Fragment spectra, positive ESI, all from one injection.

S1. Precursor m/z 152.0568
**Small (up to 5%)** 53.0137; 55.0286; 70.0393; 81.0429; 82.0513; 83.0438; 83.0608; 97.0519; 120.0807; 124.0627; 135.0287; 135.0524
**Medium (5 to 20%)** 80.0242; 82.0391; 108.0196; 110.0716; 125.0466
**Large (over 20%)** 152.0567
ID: Ion formula C5H6N5O+; adduct and structure open. A better scan would help confirm this. Observed at 112 s.
Peak assignments: 152.0567 precursor | 125.0466 C4H5N4O+ (loss of HCN) | 108.0196 C4H2N3O+ (loss of CH4N2) | 82.0391 C3H4N3+ (loss of C2H2N2O) | 80.0242 C3H2N3+ (loss of C2H4N2O) | 55.0286 C2H3N2+ (loss of C3H3N3O) | 53.0137 C2HN2+ (loss of C3H5N3O)

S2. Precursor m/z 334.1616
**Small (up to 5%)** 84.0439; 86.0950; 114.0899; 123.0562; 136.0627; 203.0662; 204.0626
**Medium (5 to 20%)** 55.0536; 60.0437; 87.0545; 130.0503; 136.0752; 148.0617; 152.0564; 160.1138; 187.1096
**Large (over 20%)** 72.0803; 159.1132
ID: [M+H]+ of C13H23N3O7; a weak lead is Ser-Val-Glu, CC(C)C(NC(=O)C(N)CO)C(=O)NC(CCC(=O)O)C(=O)O or something close to it. Observed at 115 s.
Chance of each structure for C13H23N3O7 [M+H]+: Ser-Val-Glu, CC(C)C(NC(=O)C(N)CO)C(=O)NC(CCC(=O)O)C(=O)O 0.56 | other 0.44
Peak assignments: 159.1132 C7H15N2O2+ | 152.0564 C4H10NO5+ | 136.0752 C8H10NO+ | 130.0503 C5H8NO3+ | 87.0545 C3H7N2O+ | 72.0803 C4H10N+ | 60.0437 C2H6NO+ | 55.0536 C4H7+

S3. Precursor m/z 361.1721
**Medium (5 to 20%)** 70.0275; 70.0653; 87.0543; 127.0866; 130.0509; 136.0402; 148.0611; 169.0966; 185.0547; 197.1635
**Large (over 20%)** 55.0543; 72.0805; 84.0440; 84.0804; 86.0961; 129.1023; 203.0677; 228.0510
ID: [M+H]+ of C14H24N4O7; a weak lead is Val-Asn-Glu, CC(C)C(N)C(=O)NC(CC(N)=O)C(=O)NC(CCC(=O)O)C(=O)O or something close to it. Observed at 108 s.
Chance of each structure for C14H24N4O7 [M+H]+: Val-Asn-Glu, CC(C)C(N)C(=O)NC(CC(N)=O)C(=O)NC(CCC(=O)O)C(=O)O 0.31 | other 0.69
Peak assignments: 228.0510 C9H10NO6+ | 169.0966 C8H13N2O2+ | 148.0611 C5H10NO4+ | 136.0402 C7H6NO2+ | 130.0509 C5H8NO3+ | 129.1023 C6H13N2O+ | 127.0866 C6H11N2O+ | 86.0961 C5H12N+ | 84.0804 C5H10N+ | 84.0440 C4H6NO+ | 72.0805 C4H10N+ | 70.0653 C4H8N+ | 55.0543 C4H7+

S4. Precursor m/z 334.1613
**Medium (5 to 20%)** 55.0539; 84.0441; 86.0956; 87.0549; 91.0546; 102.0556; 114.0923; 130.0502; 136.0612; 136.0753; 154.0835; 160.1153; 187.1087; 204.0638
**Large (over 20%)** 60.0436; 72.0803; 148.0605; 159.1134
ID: [M+H]+ of C13H23N3O7; a weak lead is Ser-Val-Glu, CC(C)C(NC(=O)C(N)CO)C(=O)NC(CCC(=O)O)C(=O)O or something close to it. Likely class: Polypeptides. Observed at 116 s.
Chance of each structure for C13H23N3O7 [M+H]+: Ser-Val-Glu, CC(C)C(NC(=O)C(N)CO)C(=O)NC(CCC(=O)O)C(=O)O 0.56 | other 0.44
Peak assignments: 187.1087 C8H15N2O3+ | 159.1134 C7H15N2O2+ | 148.0605 C5H10NO4+ | 136.0753 C8H10NO+ | 136.0612 C4H10NO4+ | 130.0502 C5H8NO3+ | 114.0923 C6H12NO+ | 102.0556 C4H8NO2+ | 91.0546 C7H7+ | 87.0549 C3H7N2O+ | 86.0956 C5H12N+ | 84.0441 C4H6NO+ | 72.0803 C4H10N+ | 60.0436 C2H6NO+ | 55.0539 C4H7+

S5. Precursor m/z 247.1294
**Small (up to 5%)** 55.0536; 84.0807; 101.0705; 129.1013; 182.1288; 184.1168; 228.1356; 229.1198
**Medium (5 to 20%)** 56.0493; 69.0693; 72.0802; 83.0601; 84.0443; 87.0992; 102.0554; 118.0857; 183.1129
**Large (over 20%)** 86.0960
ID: [M+H]+ of C10H18N2O5; a weak lead is H-glu-val-oh, CC(C)C(NC(=O)C(N)CCC(=O)O)C(=O)O or something close to it. Observed at 112 s.
Chance of each structure for C10H18N2O5 [M+H]+: H-glu-val-oh, CC(C)C(NC(=O)C(N)CCC(=O)O)C(=O)O 0.42 | gamma-glutamylvaline, CC(C)C(NC(=O)CCC(N)C(=O)O)C(=O)O 0.05 | other 0.53
Peak assignments: 183.1129 C9H15N2O2+ (loss of CH2O2 + H2O) | 118.0857 C5H12NO2+ | 102.0554 C4H8NO2+ | 86.0960 C5H12N+ | 84.0443 C4H6NO+ | 83.0601 C4H7N2+ | 72.0802 C4H10N+ | 69.0693 C5H9+ | 56.0493 C3H6N+

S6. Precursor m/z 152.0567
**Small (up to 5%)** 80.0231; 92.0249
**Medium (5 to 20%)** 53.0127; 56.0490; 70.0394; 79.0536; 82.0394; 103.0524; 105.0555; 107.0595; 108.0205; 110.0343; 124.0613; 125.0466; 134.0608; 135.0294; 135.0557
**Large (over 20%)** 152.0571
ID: Ion formula C5H6N5O+; adduct and structure open. Observed at 109 s.

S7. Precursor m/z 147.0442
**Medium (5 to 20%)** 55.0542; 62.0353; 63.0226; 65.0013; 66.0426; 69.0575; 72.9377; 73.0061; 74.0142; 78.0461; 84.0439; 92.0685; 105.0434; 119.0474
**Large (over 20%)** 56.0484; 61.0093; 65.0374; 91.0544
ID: Ion formula C9H7O2+; adduct and structure open. May be an in-source fragment. Observed at 116 s.

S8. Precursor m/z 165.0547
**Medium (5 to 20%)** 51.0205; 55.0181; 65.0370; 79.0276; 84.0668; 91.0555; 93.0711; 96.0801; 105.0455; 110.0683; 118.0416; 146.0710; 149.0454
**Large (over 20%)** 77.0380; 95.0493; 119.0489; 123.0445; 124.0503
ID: Ion formula C9H9O3+; adduct and structure open. A better scan would help confirm this. Observed at 111 s.
Peak assignments: 123.0445 C7H7O2+ (loss of C2H2O) | 119.0489 C8H7O+ (loss of CH2O2) | 95.0493 C6H7O+ (loss of C3H2O2) | 77.0380 C6H5+ (loss of C3H4O3) | 55.0181 C3H3O+

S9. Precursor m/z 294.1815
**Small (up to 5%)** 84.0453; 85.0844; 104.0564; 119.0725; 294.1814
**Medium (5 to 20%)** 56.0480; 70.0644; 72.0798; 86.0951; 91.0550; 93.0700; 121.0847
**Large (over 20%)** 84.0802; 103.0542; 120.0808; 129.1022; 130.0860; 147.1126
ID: Likely phenylalanyllysine, NCCCCC(NC(=O)C(N)Cc1ccccc1)C(=O)O or a close isomer (C15H23N3O3, [M+H]+). Observed at 110 s.
Chance of each structure for C15H23N3O3 [M+H]+: phenylalanyllysine, NCCCCC(NC(=O)C(N)Cc1ccccc1)C(=O)O 0.72 | Lysylphenylalanine, NCCCCC(N)C(=O)NC(Cc1ccccc1)C(=O)O 0.03 | other 0.25
Peak assignments: 294.1814 precursor | 147.1126 C6H15N2O2+ | 130.0860 C6H12NO2+ | 129.1022 C6H13N2O+ | 120.0808 C8H10N+ | 103.0542 C8H7+ | 93.0700 C7H9+ | 91.0550 C7H7+ | 84.0802 C5H10N+ | 70.0644 C4H8N+

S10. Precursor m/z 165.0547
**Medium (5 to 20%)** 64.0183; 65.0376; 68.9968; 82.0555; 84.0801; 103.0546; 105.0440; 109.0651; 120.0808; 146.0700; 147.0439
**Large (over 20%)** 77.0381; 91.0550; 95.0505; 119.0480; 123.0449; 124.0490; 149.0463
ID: Neutral losses: H2O to 147.0439, C2H2O to 123.0449, CH2O2 to 119.0480, C2H2O3 to 91.0550. Fragments with one fitting formula: 109.0651 C7H9O+, 103.0546 C8H7+, 77.0381 C6H5+. No formula scored well. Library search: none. Observed at 111 s.

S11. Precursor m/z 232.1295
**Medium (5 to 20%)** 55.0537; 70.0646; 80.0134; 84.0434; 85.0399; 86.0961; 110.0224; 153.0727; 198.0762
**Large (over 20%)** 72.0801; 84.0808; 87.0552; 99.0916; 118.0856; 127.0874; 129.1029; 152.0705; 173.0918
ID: [M+H]+ of C9H17N3O4; a weak lead is Asn-Val, CC(C)C(NC(=O)C(N)CC(N)=O)C(=O)O or something close to it. Likely class: Carboxylic acids and derivatives. Observed at 108 s.
Chance of each structure for C9H17N3O4 [M+H]+: Asn-Val, CC(C)C(NC(=O)C(N)CC(N)=O)C(=O)O 0.67 | other 0.33
Peak assignments: 173.0918 C7H13N2O3+ (loss of C2H5NO) | 152.0705 C8H10NO2+ (loss of CH8N2O2) | 129.1029 C6H13N2O+ | 127.0874 C6H11N2O+ | 118.0856 C5H12NO2+ | 99.0916 C5H11N2+ | 87.0552 C3H7N2O+ | 86.0961 C5H12N+ | 85.0399 C3H5N2O+ | 84.0808 C5H10N+ | 80.0134 C4H2NO+ | 72.0801 C4H10N+ | 70.0646 C4H8N+ | 55.0537 C4H7+

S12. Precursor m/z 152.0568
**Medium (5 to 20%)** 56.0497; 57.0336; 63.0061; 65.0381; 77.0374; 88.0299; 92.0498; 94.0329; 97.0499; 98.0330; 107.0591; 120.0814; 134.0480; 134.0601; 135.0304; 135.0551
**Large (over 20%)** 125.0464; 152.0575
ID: Ion formula C5H6N5O+; adduct and structure open. Observed at 108 s.

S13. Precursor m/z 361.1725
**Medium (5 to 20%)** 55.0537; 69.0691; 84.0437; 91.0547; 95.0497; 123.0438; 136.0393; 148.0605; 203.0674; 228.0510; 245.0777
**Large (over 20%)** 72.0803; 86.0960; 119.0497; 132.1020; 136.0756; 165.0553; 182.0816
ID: [M+H]+ of C14H24N4O7; a weak lead is Val-Asn-Glu, CC(C)C(N)C(=O)NC(CC(N)=O)C(=O)NC(CCC(=O)O)C(=O)O or something close to it. Observed at 115 s.
Chance of each structure for C14H24N4O7 [M+H]+: Val-Asn-Glu, CC(C)C(N)C(=O)NC(CC(N)=O)C(=O)NC(CCC(=O)O)C(=O)O 0.42 | other 0.58
Peak assignments: 245.0777 C9H13N2O6+ | 228.0510 C9H10NO6+ | 203.0674 C7H11N2O5+ | 182.0816 C9H12NO3+ | 165.0553 C9H9O3+ | 148.0605 C5H10NO4+ | 136.0756 C8H10NO+ | 136.0393 C7H6NO2+ | 132.1020 C6H14NO2+ | 123.0438 C7H7O2+ | 119.0497 C8H7O+ | 95.0497 C6H7O+ | 91.0547 C7H7+ | 86.0960 C5H12N+ | 84.0437 C4H6NO+ | 72.0803 C4H10N+ | 69.0691 C5H9+ | 55.0537 C4H7+

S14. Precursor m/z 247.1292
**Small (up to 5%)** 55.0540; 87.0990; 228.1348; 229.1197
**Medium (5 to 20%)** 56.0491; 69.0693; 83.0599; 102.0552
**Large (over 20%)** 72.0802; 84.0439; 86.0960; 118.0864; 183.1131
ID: [M+H]+ of C10H18N2O5; a weak lead is H-glu-val-oh, CC(C)C(NC(=O)C(N)CCC(=O)O)C(=O)O or something close to it. Observed at 113 s.
Chance of each structure for C10H18N2O5 [M+H]+: H-glu-val-oh, CC(C)C(NC(=O)C(N)CCC(=O)O)C(=O)O 0.42 | gamma-glutamylvaline, CC(C)C(NC(=O)CCC(N)C(=O)O)C(=O)O 0.05 | other 0.53
Peak assignments: 183.1131 C9H15N2O2+ (loss of CH2O2 + H2O) | 118.0864 C5H12NO2+ | 102.0552 C4H8NO2+ | 86.0960 C5H12N+ | 84.0439 C4H6NO+ | 83.0599 C4H7N2+ | 72.0802 C4H10N+ | 69.0693 C5H9+ | 56.0491 C3H6N+

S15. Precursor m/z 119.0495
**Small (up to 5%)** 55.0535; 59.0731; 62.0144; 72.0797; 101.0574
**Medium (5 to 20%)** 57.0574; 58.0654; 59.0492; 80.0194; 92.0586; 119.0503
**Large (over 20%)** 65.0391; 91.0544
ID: Ion formula C8H7O+; adduct and structure open. A better scan would help confirm this. Observed at 116 s.
Chance of each structure: Benzofuran, c1ccc2occc2c1 as [M+H]+ 0.10 | Phenylacetic acid, O=C(O)Cc1ccccc1 as [M+H-H2O]+ 0.07 | 1H-2-benzofuran-2-ium, C1=[O+]Cc2ccccc21 as [M]+ 0.05 | other 0.78
Peak assignments: 119.0503 precursor | 91.0544 C7H7+ (loss of CO) | 65.0391 C5H5+ (loss of C3H2O)

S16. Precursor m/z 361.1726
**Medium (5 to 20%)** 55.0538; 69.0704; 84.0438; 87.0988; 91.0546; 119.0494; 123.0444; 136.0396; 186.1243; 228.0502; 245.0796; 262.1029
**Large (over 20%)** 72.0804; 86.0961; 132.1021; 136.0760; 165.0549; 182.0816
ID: [M+H]+ of C14H24N4O7; a weak lead is Val-Asn-Glu, CC(C)C(N)C(=O)NC(CC(N)=O)C(=O)NC(CCC(=O)O)C(=O)O or something close to it. Observed at 115 s.
Chance of each structure for C14H24N4O7 [M+H]+: Val-Asn-Glu, CC(C)C(N)C(=O)NC(CC(N)=O)C(=O)NC(CCC(=O)O)C(=O)O 0.42 | other 0.58
Peak assignments: 262.1029 C9H16N3O6+ (loss of C5H9NO) | 228.0502 C9H10NO6+ | 186.1243 C8H16N3O2+ | 182.0816 C9H12NO3+ | 165.0549 C9H9O3+ | 136.0760 C8H10NO+ | 136.0396 C7H6NO2+ | 132.1021 C6H14NO2+ | 123.0444 C7H7O2+ | 119.0494 C8H7O+ | 91.0546 C7H7+ | 86.0961 C5H12N+ | 84.0438 C4H6NO+ | 72.0804 C4H10N+ | 69.0704 C5H9+ | 55.0538 C4H7+

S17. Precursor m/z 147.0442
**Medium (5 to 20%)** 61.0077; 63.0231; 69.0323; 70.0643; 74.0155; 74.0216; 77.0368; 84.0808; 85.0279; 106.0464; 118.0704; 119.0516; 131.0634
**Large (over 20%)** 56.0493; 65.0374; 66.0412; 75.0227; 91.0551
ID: Fragments with one fitting formula: 84.0808 C5H10N+, 63.0231 C5H3+, 56.0493 C3H6N+. No formula scored well. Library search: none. Observed at 116 s.

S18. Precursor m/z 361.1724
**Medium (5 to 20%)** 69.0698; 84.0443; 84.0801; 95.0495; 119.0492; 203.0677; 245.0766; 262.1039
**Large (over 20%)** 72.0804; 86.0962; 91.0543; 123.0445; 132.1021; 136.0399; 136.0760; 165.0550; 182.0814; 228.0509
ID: [M+H]+ of C14H24N4O7; a weak lead is Val-Asn-Glu, CC(C)C(N)C(=O)NC(CC(N)=O)C(=O)NC(CCC(=O)O)C(=O)O or something close to it. Observed at 115 s.
Chance of each structure for C14H24N4O7 [M+H]+: Val-Asn-Glu, CC(C)C(N)C(=O)NC(CC(N)=O)C(=O)NC(CCC(=O)O)C(=O)O 0.42 | other 0.58
Peak assignments: 262.1039 C9H16N3O6+ (loss of C5H9NO) | 245.0766 C9H13N2O6+ | 228.0509 C9H10NO6+ | 182.0814 C9H12NO3+ | 165.0550 C9H9O3+ | 136.0760 C8H10NO+ | 136.0399 C7H6NO2+ | 132.1021 C6H14NO2+ | 123.0445 C7H7O2+ | 119.0492 C8H7O+ | 95.0495 C6H7O+ | 91.0543 C7H7+ | 86.0962 C5H12N+ | 84.0801 C5H10N+ | 84.0443 C4H6NO+ | 72.0804 C4H10N+ | 69.0698 C5H9+

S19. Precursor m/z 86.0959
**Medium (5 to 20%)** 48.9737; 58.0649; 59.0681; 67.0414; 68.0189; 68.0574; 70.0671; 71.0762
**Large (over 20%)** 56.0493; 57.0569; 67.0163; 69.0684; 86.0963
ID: Neutral losses: NH3 to 69.0684, C2H4 to 58.0649. Fragments with one fitting formula: 58.0649 C3H8N+, 56.0493 C3H6N+. No formula scored well. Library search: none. Observed at 109 s.

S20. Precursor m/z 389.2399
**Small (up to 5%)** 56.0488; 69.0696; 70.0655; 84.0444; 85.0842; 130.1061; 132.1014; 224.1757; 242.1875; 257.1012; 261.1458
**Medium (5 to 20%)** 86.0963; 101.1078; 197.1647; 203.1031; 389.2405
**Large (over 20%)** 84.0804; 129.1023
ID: [M+H]+ of C17H32N4O6; a weak lead is Lys-Ile-Glu, CCC(C)C(NC(=O)C(N)CCCCN)C(=O)NC(CCC(=O)O)C(=O)O or something close to it. Observed at 111 s.
Chance of each structure for C17H32N4O6 [M+H]+: Lys-Ile-Glu, CCC(C)C(NC(=O)C(N)CCCCN)C(=O)NC(CCC(=O)O)C(=O)O 0.29 | Lys-Leu-Glu, CC(C)CC(NC(=O)C(N)CCCCN)C(=O)NC(CCC(=O)O)C(=O)O 0.09 | other 0.62
Peak assignments: 389.2405 precursor | 203.1031 C8H15N2O4+ | 197.1647 C11H21N2O+ | 129.1023 C6H13N2O+ | 101.1078 C5H13N2+ | 86.0963 C5H12N+ | 84.0804 C5H10N+

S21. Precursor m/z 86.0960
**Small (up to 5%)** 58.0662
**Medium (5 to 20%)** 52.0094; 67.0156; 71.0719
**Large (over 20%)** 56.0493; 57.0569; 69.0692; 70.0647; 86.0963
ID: Ion C5H12N+, likely [M+H]+ of C5H11N; structure open. Observed at 109 s.
Chance of each structure for C5H11N [M+H]+: pentan-2-imine, CCCC(C)=N 0.11 | 2-methylbutan-1-imine, CCC(C)C=N 0.07 | other 0.82
Peak assignments: 86.0963 precursor | 70.0647 C4H8N+ (loss of CH4) | 69.0692 C5H9+ (loss of NH3) | 56.0493 C3H6N+ (loss of C2H6)

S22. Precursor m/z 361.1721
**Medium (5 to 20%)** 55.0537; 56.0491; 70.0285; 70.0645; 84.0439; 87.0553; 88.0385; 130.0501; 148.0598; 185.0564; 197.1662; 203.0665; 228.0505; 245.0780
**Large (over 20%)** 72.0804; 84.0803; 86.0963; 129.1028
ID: [M+H]+ of C14H24N4O7; a weak lead is Val-Asn-Glu, CC(C)C(N)C(=O)NC(CC(N)=O)C(=O)NC(CCC(=O)O)C(=O)O or something close to it. Likely class: Polypeptides. Observed at 109 s.
Chance of each structure for C14H24N4O7 [M+H]+: Val-Asn-Glu, CC(C)C(N)C(=O)NC(CC(N)=O)C(=O)NC(CCC(=O)O)C(=O)O 0.31 | other 0.69
Peak assignments: 228.0505 C9H10NO6+ | 203.0665 C7H11N2O5+ | 185.0564 C7H9N2O4+ | 148.0598 C5H10NO4+ | 130.0501 C5H8NO3+ | 129.1028 C6H13N2O+ | 88.0385 C3H6NO2+ | 87.0553 C3H7N2O+ | 86.0963 C5H12N+ | 84.0803 C5H10N+ | 84.0439 C4H6NO+ | 72.0804 C4H10N+ | 70.0645 C4H8N+ | 70.0285 C3H4NO+ | 56.0491 C3H6N+ | 55.0537 C4H7+

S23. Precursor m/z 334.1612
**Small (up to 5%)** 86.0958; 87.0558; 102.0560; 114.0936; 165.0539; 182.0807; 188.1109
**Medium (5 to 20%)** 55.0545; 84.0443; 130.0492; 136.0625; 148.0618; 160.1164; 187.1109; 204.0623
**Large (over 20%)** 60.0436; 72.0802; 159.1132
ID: [M+H]+ of C13H23N3O7; a weak lead is Ser-Val-Glu, CC(C)C(NC(=O)C(N)CO)C(=O)NC(CCC(=O)O)C(=O)O or something close to it. Observed at 115 s.
Chance of each structure for C13H23N3O7 [M+H]+: Ser-Val-Glu, CC(C)C(NC(=O)C(N)CO)C(=O)NC(CCC(=O)O)C(=O)O 0.55 | other 0.45
Peak assignments: 204.0623 C6H10N3O5+ | 182.0807 C9H12NO3+ | 159.1132 C7H15N2O2+ | 130.0492 C5H8NO3+ | 84.0443 C4H6NO+ | 72.0802 C4H10N+ | 60.0436 C2H6NO+ | 55.0545 C4H7+

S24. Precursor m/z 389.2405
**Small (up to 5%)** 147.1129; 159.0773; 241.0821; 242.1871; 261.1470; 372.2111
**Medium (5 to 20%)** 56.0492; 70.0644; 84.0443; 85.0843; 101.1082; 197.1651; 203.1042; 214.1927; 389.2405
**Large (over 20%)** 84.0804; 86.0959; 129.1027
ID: [M+H]+ of C17H32N4O6; a weak lead is Lys-Ile-Glu, CCC(C)C(NC(=O)C(N)CCCCN)C(=O)NC(CCC(=O)O)C(=O)O or something close to it. Observed at 110 s.
Chance of each structure for C17H32N4O6 [M+H]+: Lys-Ile-Glu, CCC(C)C(NC(=O)C(N)CCCCN)C(=O)NC(CCC(=O)O)C(=O)O 0.29 | Lys-Leu-Glu, CC(C)CC(NC(=O)C(N)CCCCN)C(=O)NC(CCC(=O)O)C(=O)O 0.09 | other 0.62
Peak assignments: 389.2405 precursor | 242.1871 C12H24N3O2+ | 197.1651 C11H21N2O+ | 129.1027 C6H13N2O+ | 101.1082 C5H13N2+ | 86.0959 C5H12N+ | 84.0804 C5H10N+ | 84.0443 C4H6NO+ | 70.0644 C4H8N+ | 56.0492 C3H6N+

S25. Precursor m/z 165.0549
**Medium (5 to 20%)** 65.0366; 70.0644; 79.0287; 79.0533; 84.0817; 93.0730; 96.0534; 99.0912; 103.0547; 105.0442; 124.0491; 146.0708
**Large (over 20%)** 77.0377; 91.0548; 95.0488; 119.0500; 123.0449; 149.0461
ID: Neutral losses: C2H2O to 123.0449, CH2O2 to 119.0500, C2H2O3 to 91.0548. Fragments with one fitting formula: 103.0547 C8H7+, 91.0548 C7H7+. No formula scored well. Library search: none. Observed at 112 s.

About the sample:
Sample origin: Pseudomonas aeruginosa
Acquired on: timsTOF Pro
Study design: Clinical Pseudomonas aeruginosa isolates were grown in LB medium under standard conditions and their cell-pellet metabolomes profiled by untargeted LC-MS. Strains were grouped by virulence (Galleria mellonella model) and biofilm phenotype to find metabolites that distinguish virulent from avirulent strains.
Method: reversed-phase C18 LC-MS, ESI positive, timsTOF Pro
Strain: isolate F2030
Time: grown to OD600 about 2
Medium: LB medium
Extract: methanol
Material: bacterial cell pellet
Study: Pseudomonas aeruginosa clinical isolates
